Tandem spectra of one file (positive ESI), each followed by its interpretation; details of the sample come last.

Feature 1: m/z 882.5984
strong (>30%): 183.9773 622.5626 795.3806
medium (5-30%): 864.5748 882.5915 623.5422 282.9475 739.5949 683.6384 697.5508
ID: Tentative composition C52H85NO8P+. This scan alone may not settle the call. It comes off at 2153 s.

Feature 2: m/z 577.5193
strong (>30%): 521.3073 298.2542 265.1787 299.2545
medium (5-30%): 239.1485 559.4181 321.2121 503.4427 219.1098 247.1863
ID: Tentative composition C37H69O4+. This scan alone may not settle the call. It comes off at 2167 s.

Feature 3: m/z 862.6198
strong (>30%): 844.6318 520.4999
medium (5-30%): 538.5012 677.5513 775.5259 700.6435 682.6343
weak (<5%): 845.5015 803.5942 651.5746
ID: Tentative composition C46H88NO13+. Some main peaks are unassigned, so the spectrum may be mixed. It comes off at 2180 s.

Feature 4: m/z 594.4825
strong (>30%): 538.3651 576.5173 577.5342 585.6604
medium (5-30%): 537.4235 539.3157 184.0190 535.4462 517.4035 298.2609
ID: The ion is C32H69NO6P+. This scan alone may not settle the call. Some main peaks are unassigned, so the spectrum may be mixed. It comes off at 2181 s.

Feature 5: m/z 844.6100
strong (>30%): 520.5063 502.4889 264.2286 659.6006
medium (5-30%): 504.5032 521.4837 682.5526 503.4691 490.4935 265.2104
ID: Probably Hex2Cer 34:1;O2, C46H87NO13, as [M+H-H2O]+. It comes off at 2202 s.

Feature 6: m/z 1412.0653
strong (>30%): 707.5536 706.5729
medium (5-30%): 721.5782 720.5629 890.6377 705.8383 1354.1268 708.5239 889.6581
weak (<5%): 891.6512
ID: Tentative composition C76H153N2O16P2+. Another ion of the same compound would help confirm this. Some main peaks are unassigned, so the spectrum may be mixed. It comes off at 2215 s.

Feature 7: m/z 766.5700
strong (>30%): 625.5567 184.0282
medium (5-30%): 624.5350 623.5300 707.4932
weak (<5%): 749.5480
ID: Tentative composition C44H81NO7P+. This scan alone may not settle the call. It comes off at 2224 s.

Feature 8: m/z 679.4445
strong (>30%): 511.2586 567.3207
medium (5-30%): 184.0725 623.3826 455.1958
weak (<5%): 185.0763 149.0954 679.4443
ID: Likely formula C42H63O5P ([M+H]+, ion C42H64O5P+). Likely class: Organic phosphoric acids and derivatives. (p = 0.81). It comes off at 2231 s.
Peak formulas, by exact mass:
- 679.4443 precursor
- 623.3826 C38H56O5P+ (loss of C4H8)
- 567.3207 C34H48O5P+
- 511.2586 C30H40O5P+
- 455.1958 C26H32O5P+

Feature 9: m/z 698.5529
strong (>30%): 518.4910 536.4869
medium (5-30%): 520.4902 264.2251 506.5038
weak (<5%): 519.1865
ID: Likely formula C40H75NO8 ([M+H]+, ion C40H76NO8+). Likely class: Sphingolipids. This scan alone may not settle the call. (p = 0.93). It comes off at 2238 s.
Peak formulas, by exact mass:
- 518.4910 C34H64NO2+

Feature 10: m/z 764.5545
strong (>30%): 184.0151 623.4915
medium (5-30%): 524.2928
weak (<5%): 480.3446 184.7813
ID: Tentatively the lipid PC 36:4 (C44H80NO8P, [M+H-H2O]+). (p = 0.61). It comes off at 2270 s.
Peak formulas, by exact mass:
- 184.0151 C7H7NO3P+

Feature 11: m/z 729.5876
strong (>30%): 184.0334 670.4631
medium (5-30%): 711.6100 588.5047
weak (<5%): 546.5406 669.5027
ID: Tentative composition C41H82N2O6P+. This scan alone may not settle the call. Some main peaks are unassigned, so the spectrum may be mixed. It comes off at 2276 s.

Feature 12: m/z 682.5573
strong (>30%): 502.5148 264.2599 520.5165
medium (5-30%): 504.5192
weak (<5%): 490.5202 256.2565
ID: Likely inorganic or metal-containing ion. This scan alone may not settle the call. (p = 0.78). It comes off at 2322 s.

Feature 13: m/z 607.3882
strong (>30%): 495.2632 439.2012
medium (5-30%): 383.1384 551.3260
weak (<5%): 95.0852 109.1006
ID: Likely formula C38H55O4P ([M+H]+, ion C38H56O4P+). Likely class: Organic phosphoric acids and derivatives. (p = 0.88). It comes off at 2325 s.
Peak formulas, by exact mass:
- 551.3260 C34H48O4P+ (loss of C4H8)
- 495.2632 C30H40O4P+
- 439.2012 C26H32O4P+
- 383.1384 C22H24O4P+
Candidates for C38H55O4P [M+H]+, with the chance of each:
- CC(C)(C)c1ccc(OP(=O)(Oc2ccc(C(C)(C)C)cc2C(C)(C)C)Oc2ccc(C(C)(C)C)cc2C(C)(C)C)cc1 (in silico) 0.16
- (2-tert-butylphenyl) bis(2,4-ditert-butylphenyl) phosphate, CC(C)(C)c1ccc(OP(=O)(Oc2ccccc2C(C)(C)C)Oc2ccc(C(C)(C)C)cc2C(C)(C)C)c(C(C)(C)C)c1 0.04
- something else 0.80

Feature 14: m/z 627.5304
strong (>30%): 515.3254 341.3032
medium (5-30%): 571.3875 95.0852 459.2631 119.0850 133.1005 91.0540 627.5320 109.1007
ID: Tentative composition C41H71O4+. It comes off at 2335 s.

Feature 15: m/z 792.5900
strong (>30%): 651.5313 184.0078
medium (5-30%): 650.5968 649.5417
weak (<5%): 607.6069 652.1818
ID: Tentative composition C46H83NO7P+. This scan alone may not settle the call. (p = 0.76). It comes off at 2349 s.

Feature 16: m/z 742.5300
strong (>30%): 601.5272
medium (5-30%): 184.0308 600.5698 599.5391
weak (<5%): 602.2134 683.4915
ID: Tentative composition C39H78NNaO8P+. This scan alone may not settle the call. (p = 0.72). It comes off at 2380 s.
Peak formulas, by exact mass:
- 601.5272 C36H74O4P+

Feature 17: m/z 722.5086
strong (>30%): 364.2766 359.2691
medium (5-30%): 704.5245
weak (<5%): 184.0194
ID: The ion is C41H73NO7P+. Likely class: Glycerophospholipids. This scan alone may not settle the call. (p = 0.96). It comes off at 2388 s.
Peak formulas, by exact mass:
- 359.2691 C20H40O3P+

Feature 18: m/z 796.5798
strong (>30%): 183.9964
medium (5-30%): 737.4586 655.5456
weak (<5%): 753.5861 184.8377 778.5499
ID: Tentative composition C45H83NO8P+. It comes off at 2399 s.

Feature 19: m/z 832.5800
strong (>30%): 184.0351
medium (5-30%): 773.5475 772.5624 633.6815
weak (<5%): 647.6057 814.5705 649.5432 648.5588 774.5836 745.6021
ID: Tentatively the lipid PC 38:4 (C46H84NO8P, [M+Na]+). Another ion of the same compound would help confirm this. (p = 0.64). It comes off at 2400 s.
Peak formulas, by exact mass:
- 814.5705 C46H82NNaO7P+ (loss of H2O)
- 773.5475 C46H78O7P+ (loss of H6NNaO)
- 772.5624 C46H79NO6P+ (loss of H5NaO2)
- 647.6057 C44H80NaO+
- 184.0351 C8H8O5+•

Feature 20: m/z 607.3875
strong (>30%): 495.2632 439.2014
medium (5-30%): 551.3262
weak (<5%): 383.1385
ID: Likely formula C38H55O4P ([M+H]+, ion C38H56O4P+). Likely class: Organic phosphoric acids and derivatives. (p = 0.88). It comes off at 2406 s.
Peak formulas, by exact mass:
- 551.3262 C34H48O4P+ (loss of C4H8)
- 495.2632 C30H40O4P+
- 439.2014 C26H32O4P+
- 383.1385 C22H24O4P+
Candidates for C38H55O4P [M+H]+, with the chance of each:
- CC(C)(C)c1ccc(OP(=O)(Oc2ccc(C(C)(C)C)cc2C(C)(C)C)Oc2ccc(C(C)(C)C)cc2C(C)(C)C)cc1 (in silico) 0.16
- (2-tert-butylphenyl) bis(2,4-ditert-butylphenyl) phosphate, CC(C)(C)c1ccc(OP(=O)(Oc2ccccc2C(C)(C)C)Oc2ccc(C(C)(C)C)cc2C(C)(C)C)c(C(C)(C)C)c1 0.04
- something else 0.80

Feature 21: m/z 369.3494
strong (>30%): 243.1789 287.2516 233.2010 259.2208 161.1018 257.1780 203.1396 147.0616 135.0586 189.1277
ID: The ion is C27H45+. This scan alone may not settle the call. Some main peaks are unassigned, so the spectrum may be mixed. It comes off at 2408 s.

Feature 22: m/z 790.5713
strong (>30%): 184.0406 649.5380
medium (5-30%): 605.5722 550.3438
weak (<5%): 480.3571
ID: Tentative composition C46H81NO7P+. This scan alone may not settle the call. It comes off at 2419 s.

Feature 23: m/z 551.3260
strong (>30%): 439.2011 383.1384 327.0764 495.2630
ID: Tentatively bis(2,4-ditert-butylphenyl) phenyl phosphate, CC(C)(C)c1ccc(OP(=O)(Oc2ccccc2)Oc2ccc(C(C)(C)C)cc2C(C)(C)C)c(C(C)(C)C)c1 or a related isomer (C34H47O4P, [M+H]+). Likely class: Organic phosphoric acids and derivatives. (p = 0.52). It comes off at 2427 s.
Peak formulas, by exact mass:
- 495.2630 C30H40O4P+ (loss of C4H8)
- 439.2011 C26H32O4P+
- 383.1384 C22H24O4P+
- 327.0764 C18H16O4P+
Candidates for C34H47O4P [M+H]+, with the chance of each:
- bis(2,4-ditert-butylphenyl) phenyl phosphate, CC(C)(C)c1ccc(OP(=O)(Oc2ccccc2)Oc2ccc(C(C)(C)C)cc2C(C)(C)C)c(C(C)(C)C)c1 0.34
- something else 0.66

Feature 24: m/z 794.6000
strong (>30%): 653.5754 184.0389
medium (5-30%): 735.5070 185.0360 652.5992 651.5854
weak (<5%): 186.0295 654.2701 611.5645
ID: Likely formula C46H84NO7P ([M+H]+, ion C46H85NO7P+). This scan alone may not settle the call. (p = 0.74). It comes off at 2430 s.
Peak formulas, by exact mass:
- 652.5992 C44H78NO2+
- 185.0360 C8H10O3P+
- 184.0389 C11H6NO2+

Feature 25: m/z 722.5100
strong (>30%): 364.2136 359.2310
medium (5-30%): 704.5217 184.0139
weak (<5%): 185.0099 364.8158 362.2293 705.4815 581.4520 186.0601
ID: The ion is C41H73NO7P+. Likely class: Glycerophospholipids. This scan alone may not settle the call. (p = 0.97). It comes off at 2452 s.
Peak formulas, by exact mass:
- 364.2136 C21H33O3P+•

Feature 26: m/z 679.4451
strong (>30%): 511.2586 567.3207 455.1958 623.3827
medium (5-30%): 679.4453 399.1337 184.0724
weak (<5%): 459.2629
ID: Likely formula C42H63O5P ([M+H]+, ion C42H64O5P+). Likely class: Organic phosphoric acids and derivatives. (p = 0.81). It comes off at 2457 s.
Peak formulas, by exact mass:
- 679.4453 precursor
- 623.3827 C38H56O5P+ (loss of C4H8)
- 567.3207 C34H48O5P+
- 511.2586 C30H40O5P+
- 455.1958 C26H32O5P+
- 399.1337 C22H24O5P+

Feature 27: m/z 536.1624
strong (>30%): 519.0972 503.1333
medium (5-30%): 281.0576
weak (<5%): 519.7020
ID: Likely siloxane background ion. This scan alone may not settle the call. (p = 0.93). It comes off at 2459 s.

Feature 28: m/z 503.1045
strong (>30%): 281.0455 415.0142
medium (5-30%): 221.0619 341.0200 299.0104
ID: Likely siloxane background ion. This scan alone may not settle the call. (p = 0.93). It comes off at 2475 s.

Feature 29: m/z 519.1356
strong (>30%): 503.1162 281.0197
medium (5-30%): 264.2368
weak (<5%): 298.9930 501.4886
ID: Likely siloxane background ion. This scan alone may not settle the call. (p = 0.93). It comes off at 2477 s.

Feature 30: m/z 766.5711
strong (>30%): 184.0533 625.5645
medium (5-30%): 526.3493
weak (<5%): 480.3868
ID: Tentative composition C44H81NO7P+. It comes off at 2479 s.

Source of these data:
Organism or sample type: Homo sapiens
Instrument: LTQ Orbitrap Velos
Preparation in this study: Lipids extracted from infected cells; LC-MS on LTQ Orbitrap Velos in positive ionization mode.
Material: cells
Treatment: icSARS-CoV infection
Strain: 2B4
Dose: MOI 5
Method: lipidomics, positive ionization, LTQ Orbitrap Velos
Time: 0 h post-infection
Title: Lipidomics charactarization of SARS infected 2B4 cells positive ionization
